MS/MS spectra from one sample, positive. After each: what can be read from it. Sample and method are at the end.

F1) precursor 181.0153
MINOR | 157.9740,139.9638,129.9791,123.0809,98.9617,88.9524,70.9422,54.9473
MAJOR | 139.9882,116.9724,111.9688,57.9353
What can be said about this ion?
Likely inorganic or metal-containing ion. Retention time: 8.1 min.

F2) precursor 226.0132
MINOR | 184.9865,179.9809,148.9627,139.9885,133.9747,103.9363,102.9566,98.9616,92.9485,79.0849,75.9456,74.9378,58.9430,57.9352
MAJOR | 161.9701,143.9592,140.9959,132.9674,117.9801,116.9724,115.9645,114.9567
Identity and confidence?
Likely inorganic or metal-containing ion. Retention time: 8.1 min.

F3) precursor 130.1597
MINOR | 125.1217,113.9642,86.0966 [C5H12N+ (loss of C3H8)],86.0069,85.0650,84.0809,77.9991,77.0017,74.0240,70.0654,67.0295
MAJOR | 130.1596 [C8H20N+ (precursor)],88.1124 [C5H14N+ (loss of C3H6)],87.0044,74.0967 [C4H12N+ (loss of C4H8)],57.0704 [C4H9+ (loss of C4H11N)]
What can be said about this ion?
Ion formula C8H20N+; adduct and structure open. Retention time: 8.2 min.

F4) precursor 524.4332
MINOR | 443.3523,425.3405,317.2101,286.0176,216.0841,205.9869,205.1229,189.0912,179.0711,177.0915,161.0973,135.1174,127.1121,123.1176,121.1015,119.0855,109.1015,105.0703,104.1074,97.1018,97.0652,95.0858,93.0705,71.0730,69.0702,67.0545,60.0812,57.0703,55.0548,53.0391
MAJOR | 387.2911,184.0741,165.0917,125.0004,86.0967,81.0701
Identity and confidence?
Ranked ion formulas (unconfirmed): C31H58NO5+ (score 0.63, explains 83%). Assuming C31H58NO5+: main product ions: 443.3523 C29H47O3+, 179.0711 C10H11O3+, 165.0917 C10H13O2+, 109.1015 C8H13+, 95.0858 C7H11+, 81.0701 C6H9+. Retention time: 8.2 min.

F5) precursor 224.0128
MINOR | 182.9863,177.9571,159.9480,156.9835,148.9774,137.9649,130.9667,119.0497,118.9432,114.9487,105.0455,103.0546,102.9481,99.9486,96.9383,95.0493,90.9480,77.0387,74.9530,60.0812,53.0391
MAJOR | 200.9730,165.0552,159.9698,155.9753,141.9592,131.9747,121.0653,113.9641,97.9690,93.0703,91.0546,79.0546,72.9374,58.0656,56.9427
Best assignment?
Likely inorganic or metal-containing ion. Retention time: 8.1 min.

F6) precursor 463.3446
MINOR | 445.3218,444.3604,427.3583,344.3837,328.8322,205.1230 [C13H17O2+],203.1071 [C13H15O2+],184.9781,179.1060,151.0761 [C9H11O2+],149.0965 [C10H13O+],137.0968 [C9H13O+],133.1356,123.1169 [C9H15+],119.0856,93.0705 [C7H9+],86.0845,83.0857 [C6H11+],67.0546 [C5H7+],55.0546 [C4H7+]
MAJOR | 445.3627,167.0707 [C9H11O3+],166.0950,165.0917 [C10H13O2+],165.0554 [C9H9O3+],164.0840,109.1017 [C8H13+],95.0859 [C7H11+],81.0703 [C6H9+],69.0703 [C5H9+]
Annotation?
Tentative composition C28H47O5+. Retention time: 8.1 min.

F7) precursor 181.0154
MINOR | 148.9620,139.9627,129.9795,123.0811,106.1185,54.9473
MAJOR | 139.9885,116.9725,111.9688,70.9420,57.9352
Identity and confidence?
Likely inorganic or metal-containing ion. Retention time: 8.3 min.

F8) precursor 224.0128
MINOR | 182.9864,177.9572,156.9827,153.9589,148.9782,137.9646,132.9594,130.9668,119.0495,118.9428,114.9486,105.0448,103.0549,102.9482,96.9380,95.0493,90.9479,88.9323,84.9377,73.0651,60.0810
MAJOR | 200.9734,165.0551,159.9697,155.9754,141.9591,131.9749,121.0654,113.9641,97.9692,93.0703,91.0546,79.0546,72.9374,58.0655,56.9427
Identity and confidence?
Likely inorganic or metal-containing ion. Retention time: 8.2 min.

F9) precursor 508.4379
MINOR | 445.3276,351.3022,328.9579,304.0099,205.1230 [C13H17O2+],178.8566,167.0705,137.1337,137.0966,126.0221,121.1023,111.1178,109.1016 [C8H13+],104.1074,95.0857 [C7H11+],81.0702 [C6H9+],69.0701
MAJOR | 427.3591 [C29H47O2+ (loss of C2H11NO2)],165.0917 [C10H13O2+],149.0966 [C10H13O+]
Identity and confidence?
Likely formula C31H54O4 ([M+NH4]+, ion C31H58NO4+). Likely class: Prenol lipids. Retention time: 8.1 min.

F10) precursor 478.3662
MINOR | 455.0116,443.3564,442.3437 [C25H49NO3P+ (loss of 2 H2O)],426.6734,289.0999,205.1228 [C13H17O2+],191.1077,179.0714,166.0948,149.0968,137.0967 [C9H13O+],136.0885,132.9749,121.0650 [C8H9O+],119.0860 [C9H11+],109.1016 [C8H13+],95.0856,93.0821,93.0703,81.0699 [C6H9+],69.0704,67.0548,55.0549
MAJOR | 478.3671 [C25H53NO5P+ (precursor)],460.3550 [C25H51NO4P+ (loss of H2O)],165.0917 [C10H13O2+],164.0839
Best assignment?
Tentative composition C25H53NO5P+. This ion alone may not settle the call. Retention time: 8.2 min.

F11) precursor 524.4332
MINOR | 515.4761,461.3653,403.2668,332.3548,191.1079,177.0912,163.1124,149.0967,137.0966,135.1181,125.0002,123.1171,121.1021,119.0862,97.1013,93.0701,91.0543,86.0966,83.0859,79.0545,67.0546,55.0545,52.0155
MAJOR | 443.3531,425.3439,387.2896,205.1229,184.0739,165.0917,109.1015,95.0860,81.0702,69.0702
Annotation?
Ranked ion formulas (unconfirmed): C31H58NO5+ (score 0.74, explains 91%). Assuming C31H58NO5+: main product ions: 461.3653 C29H49O4+, 443.3531 C29H47O3+, 425.3439 C29H45O2+, 205.1229 C13H17O2+, 191.1079 C12H15O2+, 177.0912 C11H13O2+, 165.0917 C10H13O2+, 163.1124 C11H15O+, 149.0967 C10H13O+, 137.0966 C9H13O+, 123.1171 C9H15+, 121.1021 C9H13+, 119.0862 C9H11+, 109.1015 C8H13+, 95.0860 C7H11+, 93.0701 C7H9+, 81.0702 C6H9+, 79.0545 C6H7+, 69.0702 C5H9+, 67.0546 C5H7+, 55.0545 C4H7+. Retention time: 8.2 min.

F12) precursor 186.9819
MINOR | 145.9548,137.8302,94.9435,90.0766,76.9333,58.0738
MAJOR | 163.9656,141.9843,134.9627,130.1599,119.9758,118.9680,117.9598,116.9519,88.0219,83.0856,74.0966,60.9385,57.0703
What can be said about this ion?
Likely inorganic or metal-containing ion. Retention time: 8.3 min.

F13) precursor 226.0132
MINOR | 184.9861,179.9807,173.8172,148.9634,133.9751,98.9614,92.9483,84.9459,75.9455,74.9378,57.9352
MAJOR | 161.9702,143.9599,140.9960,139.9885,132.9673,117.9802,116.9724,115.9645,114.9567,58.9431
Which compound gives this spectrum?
Likely inorganic or metal-containing ion. Retention time: 8.2 min.

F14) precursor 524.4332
MINOR | 461.3588,291.2676 [C20H35O+],217.1249,194.2437,191.1085,177.0922 [C11H13O2+],163.1124 [C11H15O+],149.0968 [C10H13O+],137.0968 [C9H13O+],135.1173,135.0045,123.1173 [C9H15+],121.1018 [C9H13+],93.0703,83.0858 [C6H11+],71.0858,69.0702 [C5H9+],67.0545 [C5H7+],55.0547 [C4H7+]
MAJOR | 443.3536 [C29H47O3+ (loss of C2H11NO2)],425.3427 [C29H45O2+ (loss of C2H13NO3)],205.1232 [C13H17O2+],165.0917 [C10H13O2+],109.1016 [C8H13+],95.0860 [C7H11+],81.0703 [C6H9+]
Identity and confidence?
Likely formula C31H54O5 ([M+NH4]+, ion C31H58NO5+). Likely class: Prenol lipids. Retention time: 8.1 min.

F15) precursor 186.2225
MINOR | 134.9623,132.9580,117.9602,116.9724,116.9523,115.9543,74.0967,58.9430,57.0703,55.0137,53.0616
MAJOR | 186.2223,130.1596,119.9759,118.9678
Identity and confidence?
Ion formula C12H28N+; adduct and structure open. Retention time: 8.1 min.

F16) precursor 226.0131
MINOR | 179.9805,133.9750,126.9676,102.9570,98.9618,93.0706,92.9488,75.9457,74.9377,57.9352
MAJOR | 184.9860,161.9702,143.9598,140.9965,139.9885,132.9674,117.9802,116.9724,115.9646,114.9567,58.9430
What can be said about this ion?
Likely inorganic or metal-containing ion. Retention time: 8.3 min.

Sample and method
Organism or sample type: Mus musculus
Instrument: Q Exactive
Study: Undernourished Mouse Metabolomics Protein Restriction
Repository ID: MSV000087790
